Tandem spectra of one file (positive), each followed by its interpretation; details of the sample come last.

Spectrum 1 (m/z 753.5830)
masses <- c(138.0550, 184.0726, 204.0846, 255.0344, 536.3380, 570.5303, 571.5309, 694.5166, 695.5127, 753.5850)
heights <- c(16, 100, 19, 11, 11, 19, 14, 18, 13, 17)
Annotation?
Ion formula probably C41H83N2NaO6P+. Another ion of the same compound would help confirm this. Estimated probability 0.59. RT 561 s.
Peak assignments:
753.5850 = C41H83N2NaO6P+ precursor
695.5127 = C37H73N2NaO6P+ (C4H10 lost)
694.5166 = C38H74NNaO6P+ (C3H9N lost)
138.0550 = C7H8NO2+

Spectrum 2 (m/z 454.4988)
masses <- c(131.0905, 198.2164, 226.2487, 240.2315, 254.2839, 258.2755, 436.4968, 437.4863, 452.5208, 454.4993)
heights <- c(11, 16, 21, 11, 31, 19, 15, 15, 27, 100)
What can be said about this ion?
Ion formula probably C30H64NO+. RT 665 s.

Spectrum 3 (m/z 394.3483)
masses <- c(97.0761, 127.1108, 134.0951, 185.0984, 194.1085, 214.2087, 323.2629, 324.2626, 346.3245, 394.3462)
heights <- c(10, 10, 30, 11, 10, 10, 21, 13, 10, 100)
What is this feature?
Ion formula C28H44N+; adduct and structure open. A better scan would help confirm this. RT 649 s.

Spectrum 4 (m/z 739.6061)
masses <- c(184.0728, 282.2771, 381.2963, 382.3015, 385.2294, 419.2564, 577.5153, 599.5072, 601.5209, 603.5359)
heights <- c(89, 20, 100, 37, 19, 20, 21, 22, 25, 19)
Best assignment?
No formula scored well. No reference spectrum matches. RT 560 s.

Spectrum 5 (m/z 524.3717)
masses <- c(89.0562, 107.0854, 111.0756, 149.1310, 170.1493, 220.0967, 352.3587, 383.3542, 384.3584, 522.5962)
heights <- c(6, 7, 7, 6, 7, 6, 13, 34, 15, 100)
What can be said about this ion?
Ion formula probably C26H55NO7P+. RT 506 s.

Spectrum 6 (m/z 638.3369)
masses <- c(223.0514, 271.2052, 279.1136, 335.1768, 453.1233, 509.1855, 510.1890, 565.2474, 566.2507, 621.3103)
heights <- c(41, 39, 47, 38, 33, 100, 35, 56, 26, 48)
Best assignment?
Ion formula probably C33H54NO7P2+. Estimated probability 0.58. RT 595 s.
Peak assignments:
621.3103 = C33H51O7P2+ (NH3 lost)
565.2474 = C29H43O7P2+ (C4H11N lost)
509.1855 = C25H35O7P2+ (C8H19N lost)
453.1233 = C21H27O7P2+ (C12H27N lost)
271.2052 = C19H27O+
223.0514 = C11H12O3P+

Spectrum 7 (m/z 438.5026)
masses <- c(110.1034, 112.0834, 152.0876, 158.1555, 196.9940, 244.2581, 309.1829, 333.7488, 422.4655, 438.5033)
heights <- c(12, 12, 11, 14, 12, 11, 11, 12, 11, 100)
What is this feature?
Ion formula probably C30H64N+. A better scan would help confirm this. Some main peaks are unassigned, so the spectrum may be mixed. RT 554 s.

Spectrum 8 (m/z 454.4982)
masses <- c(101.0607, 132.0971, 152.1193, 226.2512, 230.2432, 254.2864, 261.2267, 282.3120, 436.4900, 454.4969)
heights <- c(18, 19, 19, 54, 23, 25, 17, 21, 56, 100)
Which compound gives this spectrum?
Ion formula probably C30H64NO+. Some main peaks are unassigned, so the spectrum may be mixed. RT 573 s.

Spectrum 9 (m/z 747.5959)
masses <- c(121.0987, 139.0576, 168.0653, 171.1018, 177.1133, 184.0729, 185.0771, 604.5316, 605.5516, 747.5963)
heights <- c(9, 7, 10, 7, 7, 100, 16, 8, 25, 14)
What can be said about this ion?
By mass alone: 171.1018 C9H15O3+. No formula scored well. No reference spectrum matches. RT 471 s.

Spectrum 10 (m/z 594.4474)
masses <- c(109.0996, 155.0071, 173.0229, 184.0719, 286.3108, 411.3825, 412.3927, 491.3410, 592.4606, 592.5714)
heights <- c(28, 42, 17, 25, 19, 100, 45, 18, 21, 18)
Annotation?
No formula scored well. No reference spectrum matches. RT 573 s.

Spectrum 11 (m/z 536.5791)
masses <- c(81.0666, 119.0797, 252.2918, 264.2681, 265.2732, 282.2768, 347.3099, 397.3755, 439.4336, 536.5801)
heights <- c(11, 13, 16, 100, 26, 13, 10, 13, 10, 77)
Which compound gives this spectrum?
Candidate ion formulas, none certain: C36H74NO+ (34% of fragment height). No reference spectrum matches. RT 564 s.

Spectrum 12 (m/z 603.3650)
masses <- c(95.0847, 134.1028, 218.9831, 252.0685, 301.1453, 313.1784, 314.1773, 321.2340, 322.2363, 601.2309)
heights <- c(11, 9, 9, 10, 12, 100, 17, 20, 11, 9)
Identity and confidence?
Ion formula probably C36H52NaO6+. Estimated probability 0.55. RT 513 s.
Peak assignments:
95.0847 = C7H11+

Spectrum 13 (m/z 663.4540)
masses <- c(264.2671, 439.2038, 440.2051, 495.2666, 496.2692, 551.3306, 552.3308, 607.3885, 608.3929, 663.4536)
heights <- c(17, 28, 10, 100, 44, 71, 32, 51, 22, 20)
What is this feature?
Likely Tris(2,4-di-tert-butylphenyl)phosphate, CC(C)(C)c1ccc(OP(=O)(Oc2ccc(C(C)(C)C)cc2C(C)(C)C)Oc2ccc(C(C)(C)C)cc2C(C)(C)C)c(C(C)(C)C)c1 (C42H63O4P, [M+H]+). Class: Organic phosphoric acids and derivatives. Estimated probability 0.81. RT 661 s.
Peak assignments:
663.4536 = C42H64O4P+ precursor
607.3885 = C38H56O4P+ (C4H8 lost)
551.3306 = C34H48O4P+ (C8H16 lost)
495.2666 = C30H40O4P+ (C12H24 lost)
439.2038 = C26H32O4P+
Ranked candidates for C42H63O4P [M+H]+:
Tris(2,4-di-tert-butylphenyl)phosphate, CC(C)(C)c1ccc(OP(=O)(Oc2ccc(C(C)(C)C)cc2C(C)(C)C)Oc2ccc(C(C)(C)C)cc2C(C)(C)C)c(C(C)(C)C)c1, p=0.81
other, p=0.19

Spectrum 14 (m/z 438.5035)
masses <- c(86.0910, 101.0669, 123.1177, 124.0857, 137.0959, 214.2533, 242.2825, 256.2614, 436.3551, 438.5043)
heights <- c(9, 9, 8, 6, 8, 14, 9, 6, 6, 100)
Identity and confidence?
Ion formula probably C30H64N+. RT 586 s.

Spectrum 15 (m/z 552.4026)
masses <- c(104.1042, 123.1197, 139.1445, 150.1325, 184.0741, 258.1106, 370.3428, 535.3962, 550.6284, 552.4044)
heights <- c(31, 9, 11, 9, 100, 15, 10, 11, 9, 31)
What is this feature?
Tentatively the lipid LPC 20:0 (C28H58NO7P, [M+H]+). Estimated probability 0.57. RT 494 s.

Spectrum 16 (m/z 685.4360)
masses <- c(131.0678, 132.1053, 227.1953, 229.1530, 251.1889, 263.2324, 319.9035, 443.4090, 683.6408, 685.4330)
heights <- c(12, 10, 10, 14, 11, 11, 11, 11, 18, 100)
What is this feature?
Ion formula C42H63NaO4P+; adduct and structure open. Another ion of the same compound would help confirm this. RT 653 s.

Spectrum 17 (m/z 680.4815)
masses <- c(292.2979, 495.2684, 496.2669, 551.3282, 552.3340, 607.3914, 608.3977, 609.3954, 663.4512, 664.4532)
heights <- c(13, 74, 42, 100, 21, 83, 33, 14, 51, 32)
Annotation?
Likely Tris(2,4-di-tert-butylphenyl)phosphate, CC(C)(C)c1ccc(OP(=O)(Oc2ccc(C(C)(C)C)cc2C(C)(C)C)Oc2ccc(C(C)(C)C)cc2C(C)(C)C)c(C(C)(C)C)c1 (C42H63O4P, [M+NH4]+). Class: Organic phosphoric acids and derivatives. Estimated probability 0.79. RT 657 s.
Peak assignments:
663.4512 = C42H64O4P+ (NH3 lost)
607.3914 = C38H56O4P+ (C4H11N lost)
551.3282 = C34H48O4P+ (C8H19N lost)
495.2684 = C30H40O4P+ (C12H27N lost)
292.2979 = C20H38N+
Ranked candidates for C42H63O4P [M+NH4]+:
Tris(2,4-di-tert-butylphenyl)phosphate, CC(C)(C)c1ccc(OP(=O)(Oc2ccc(C(C)(C)C)cc2C(C)(C)C)Oc2ccc(C(C)(C)C)cc2C(C)(C)C)c(C(C)(C)C)c1, p=0.79
other, p=0.21

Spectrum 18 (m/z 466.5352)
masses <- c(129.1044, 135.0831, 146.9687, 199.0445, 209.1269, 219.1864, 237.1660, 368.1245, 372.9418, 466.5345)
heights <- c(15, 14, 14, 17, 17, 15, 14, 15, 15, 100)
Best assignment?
Ion formula probably C32H68N+. Some main peaks are unassigned, so the spectrum may be mixed. RT 506 s.

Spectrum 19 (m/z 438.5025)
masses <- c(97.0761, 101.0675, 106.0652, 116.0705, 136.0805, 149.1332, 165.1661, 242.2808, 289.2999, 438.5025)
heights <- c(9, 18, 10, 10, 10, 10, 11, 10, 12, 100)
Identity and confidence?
Ion formula probably C30H64N+. A better scan would help confirm this. RT 650 s.

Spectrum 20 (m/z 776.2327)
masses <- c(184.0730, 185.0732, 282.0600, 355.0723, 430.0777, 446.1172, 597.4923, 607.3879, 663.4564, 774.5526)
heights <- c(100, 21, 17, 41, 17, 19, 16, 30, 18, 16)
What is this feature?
No formula scored well. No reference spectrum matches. RT 659 s.

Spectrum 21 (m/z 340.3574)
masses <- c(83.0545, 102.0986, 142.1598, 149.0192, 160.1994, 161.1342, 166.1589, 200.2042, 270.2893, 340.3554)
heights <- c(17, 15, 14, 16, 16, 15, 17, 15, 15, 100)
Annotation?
Ion formula probably C22H46NO+. RT 646 s.

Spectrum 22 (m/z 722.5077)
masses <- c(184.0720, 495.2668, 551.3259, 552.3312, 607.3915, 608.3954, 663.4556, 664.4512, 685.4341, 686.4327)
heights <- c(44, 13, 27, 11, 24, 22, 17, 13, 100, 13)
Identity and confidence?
Ion formula probably C41H73NO7P+. A better scan would help confirm this. Some main peaks are unassigned, so the spectrum may be mixed. RT 659 s.

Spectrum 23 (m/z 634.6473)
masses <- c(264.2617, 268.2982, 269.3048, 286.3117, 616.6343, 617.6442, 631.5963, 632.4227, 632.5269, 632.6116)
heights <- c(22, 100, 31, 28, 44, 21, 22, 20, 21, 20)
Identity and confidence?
Ion formula probably C42H84NO2+. Some main peaks are unassigned, so the spectrum may be mixed. RT 638 s.

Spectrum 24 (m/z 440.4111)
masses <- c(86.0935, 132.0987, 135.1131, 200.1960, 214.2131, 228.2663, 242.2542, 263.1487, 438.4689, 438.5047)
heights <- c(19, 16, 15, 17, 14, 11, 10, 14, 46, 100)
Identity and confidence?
Ion formula probably C27H54NO3+. A better scan would help confirm this. Some main peaks are unassigned, so the spectrum may be mixed. RT 643 s.

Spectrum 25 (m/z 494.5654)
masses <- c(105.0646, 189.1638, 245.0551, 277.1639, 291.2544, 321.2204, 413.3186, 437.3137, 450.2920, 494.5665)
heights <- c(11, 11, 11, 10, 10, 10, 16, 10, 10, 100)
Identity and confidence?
Ion formula probably C34H72N+. A better scan would help confirm this. RT 481 s.

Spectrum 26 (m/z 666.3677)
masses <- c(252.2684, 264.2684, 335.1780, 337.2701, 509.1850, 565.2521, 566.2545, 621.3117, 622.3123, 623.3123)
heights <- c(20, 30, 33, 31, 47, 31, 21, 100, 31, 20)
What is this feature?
Precursor loses C2H7N to 621.3117. No formula scored well. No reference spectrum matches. RT 597 s.

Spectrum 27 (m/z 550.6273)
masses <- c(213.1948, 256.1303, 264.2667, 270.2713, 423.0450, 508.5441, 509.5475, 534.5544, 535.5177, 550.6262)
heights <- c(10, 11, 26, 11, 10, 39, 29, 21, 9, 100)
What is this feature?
Ion formula probably C38H80N+. RT 602 s.

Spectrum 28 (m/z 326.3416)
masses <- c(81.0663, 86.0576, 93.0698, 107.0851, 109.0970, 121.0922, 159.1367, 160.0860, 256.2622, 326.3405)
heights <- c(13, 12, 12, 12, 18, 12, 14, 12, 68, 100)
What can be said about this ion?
Ion formula probably C21H44NO+. RT 583 s.

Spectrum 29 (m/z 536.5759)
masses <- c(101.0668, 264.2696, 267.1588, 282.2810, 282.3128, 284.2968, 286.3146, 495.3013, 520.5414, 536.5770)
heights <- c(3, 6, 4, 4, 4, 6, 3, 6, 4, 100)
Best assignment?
Ion formula probably C36H74NO+. A better scan would help confirm this. RT 592 s.

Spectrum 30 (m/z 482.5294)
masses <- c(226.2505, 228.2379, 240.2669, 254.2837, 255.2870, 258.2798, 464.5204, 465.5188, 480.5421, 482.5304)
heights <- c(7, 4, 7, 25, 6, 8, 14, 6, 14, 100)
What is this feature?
Ion formula C32H68NO+; adduct and structure open. A better scan would help confirm this. RT 569 s.

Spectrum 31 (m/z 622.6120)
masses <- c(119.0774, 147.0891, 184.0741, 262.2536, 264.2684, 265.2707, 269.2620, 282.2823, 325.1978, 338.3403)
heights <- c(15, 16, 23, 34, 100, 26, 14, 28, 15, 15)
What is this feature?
Tentatively the lipid Cer 40:1;O2 (C40H79NO3, [M+H]+). Some main peaks are unassigned, so the spectrum may be mixed. RT 580 s.

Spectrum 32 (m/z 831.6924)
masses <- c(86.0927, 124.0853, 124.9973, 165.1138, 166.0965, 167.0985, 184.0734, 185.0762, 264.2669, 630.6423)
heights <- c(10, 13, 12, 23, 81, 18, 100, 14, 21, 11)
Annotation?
Ion formula probably C47H96N2O7P+. RT 663 s.
Peak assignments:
264.2669 = C18H34N+
165.1138 = C10H15NO+•
124.9973 = C4HN2O3+

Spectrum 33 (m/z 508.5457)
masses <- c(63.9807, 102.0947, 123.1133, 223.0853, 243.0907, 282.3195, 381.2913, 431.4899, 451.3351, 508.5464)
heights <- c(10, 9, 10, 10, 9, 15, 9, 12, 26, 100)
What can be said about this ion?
Ion formula probably C34H70NO+. A better scan would help confirm this. RT 516 s.

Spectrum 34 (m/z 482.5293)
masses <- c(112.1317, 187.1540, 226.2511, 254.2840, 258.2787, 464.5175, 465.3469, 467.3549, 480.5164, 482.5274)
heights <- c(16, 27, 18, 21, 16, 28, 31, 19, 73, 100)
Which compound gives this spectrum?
Ion formula C32H68NO+; adduct and structure open. A better scan would help confirm this. Some main peaks are unassigned, so the spectrum may be mixed. RT 512 s.

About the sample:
Organism listed for the study: Pseudomonas aeruginosa group
Acquired on: maXis
Material: sputum culture in artificial CF medium
Health: cystic fibrosis
Setting: pH 8.5
Dataset: WinCF pH Experiments
Tags: cystic fibrosis
Repository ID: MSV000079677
